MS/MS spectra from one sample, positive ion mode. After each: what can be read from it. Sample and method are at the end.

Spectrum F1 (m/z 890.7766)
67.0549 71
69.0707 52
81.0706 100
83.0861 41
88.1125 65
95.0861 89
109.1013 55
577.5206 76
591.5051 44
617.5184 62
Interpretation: Tentative composition C55H104NO7+. A better scan would help confirm this. RT 14.5 min.
Peaks: 67.0549 C5H7+ | 69.0707 C5H9+ | 81.0706 C6H9+ | 83.0861 C6H11+ | 95.0861 C7H11+ | 109.1013 C8H13+ | 577.5206 C37H69O4+ | 617.5184 C39H69O5+

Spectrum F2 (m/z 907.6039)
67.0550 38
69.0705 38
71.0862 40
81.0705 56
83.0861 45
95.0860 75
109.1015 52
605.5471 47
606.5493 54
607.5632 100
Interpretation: Small ions: 109.1015 C8H13+, 95.0860 C7H11+, 83.0861 C6H11+, 81.0705 C6H9+, 71.0862 C5H11+, 69.0705 C5H9+, 67.0550 C5H7+. RT 14.0 min.

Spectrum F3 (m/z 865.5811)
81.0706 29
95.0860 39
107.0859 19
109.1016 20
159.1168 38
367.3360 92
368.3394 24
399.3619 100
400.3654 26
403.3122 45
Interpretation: Small ions: 159.1168 C12H15+, 109.1016 C8H13+, 107.0859 C8H11+, 95.0860 C7H11+, 81.0706 C6H9+. RT 12.0 min.

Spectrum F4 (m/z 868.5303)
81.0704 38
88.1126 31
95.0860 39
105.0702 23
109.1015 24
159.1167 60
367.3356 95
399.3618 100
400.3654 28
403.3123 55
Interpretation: Small ions: 159.1167 C12H15+, 109.1015 C8H13+, 105.0702 C8H9+, 95.0860 C7H11+, 88.1126 C5H14N+, 81.0704 C6H9+. RT 12.6 min.

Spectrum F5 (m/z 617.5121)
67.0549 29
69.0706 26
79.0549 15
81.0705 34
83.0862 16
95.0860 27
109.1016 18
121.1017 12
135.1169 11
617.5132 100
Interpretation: Tentative composition C39H69O5+. RT 12.3 min.
Peaks: 67.0549 C5H7+ | 69.0706 C5H9+ | 79.0549 C6H7+ | 81.0705 C6H9+ | 83.0862 C6H11+ | 95.0860 C7H11+ | 109.1016 C8H13+ | 121.1017 C9H13+ | 135.1169 C10H15+ | 617.5132 C39H69O5+ (precursor)

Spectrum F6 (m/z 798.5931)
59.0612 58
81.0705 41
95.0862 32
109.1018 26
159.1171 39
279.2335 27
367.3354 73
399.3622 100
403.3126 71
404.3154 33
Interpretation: Small ions: 159.1171 C12H15+, 109.1018 C8H13+, 95.0862 C7H11+, 81.0705 C6H9+, 59.0612 C2H7N2+. RT 15.6 min.

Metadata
Organism or sample type: Homo sapiens
Sample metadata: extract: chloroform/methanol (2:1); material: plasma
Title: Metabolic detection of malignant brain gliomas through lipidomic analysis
